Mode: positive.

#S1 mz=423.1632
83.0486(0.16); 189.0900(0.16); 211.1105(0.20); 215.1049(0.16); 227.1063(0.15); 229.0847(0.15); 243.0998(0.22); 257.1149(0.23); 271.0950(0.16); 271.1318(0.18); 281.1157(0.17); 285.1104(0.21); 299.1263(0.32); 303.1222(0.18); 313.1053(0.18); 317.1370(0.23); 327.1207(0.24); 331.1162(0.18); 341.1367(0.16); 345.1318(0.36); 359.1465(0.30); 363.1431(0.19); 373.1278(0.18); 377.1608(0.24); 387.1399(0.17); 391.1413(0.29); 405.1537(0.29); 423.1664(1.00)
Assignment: Ion C21H27O9+, likely [M+H]+ of C21H26O9; structure open. This scan alone may not settle the call. Estimated probability 0.90. Retention time: 6.2 min.
Fragment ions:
- 423.1664 C21H27O9+ precursor
- 405.1537 C21H25O8+ (loss of H2O)
- 377.1608 C20H25O7+ (loss of CH2O2)
- 373.1278 C20H21O7+ (loss of CH6O2)
- 363.1431 C19H23O7+ (loss of C2H4O2)
- 359.1465 C20H23O6+ (loss of CH2O2 + H2O)
- 345.1318 C19H21O6+ (loss of C2H6O3)
- 341.1367 C20H21O5+ (loss of CH6O4)
- 331.1162 C18H19O6+ (loss of C3H8O3)
- 327.1207 C19H19O5+ (loss of C2H8O4)
- 317.1370 C18H21O5+
- 313.1053 C18H17O5+
- 303.1222 C17H19O5+
- 299.1263 C18H19O4+
- 285.1104 C17H17O4+
- 281.1157 C18H17O3+
- 271.1318 C17H19O3+
- 271.0950 C16H15O4+
- 257.1149 C16H17O3+
- 243.0998 C15H15O3+
- 229.0847 C14H13O3+
- 227.1063 C15H15O2+
- 215.1049 C14H15O2+
- 211.1105 C15H15O+
- 189.0900 C12H13O2+
- 83.0486 C5H7O+

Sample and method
Source given for the study: environmental samples
Extract: PPL solid-phase extraction
Method: laboratory 16
Material: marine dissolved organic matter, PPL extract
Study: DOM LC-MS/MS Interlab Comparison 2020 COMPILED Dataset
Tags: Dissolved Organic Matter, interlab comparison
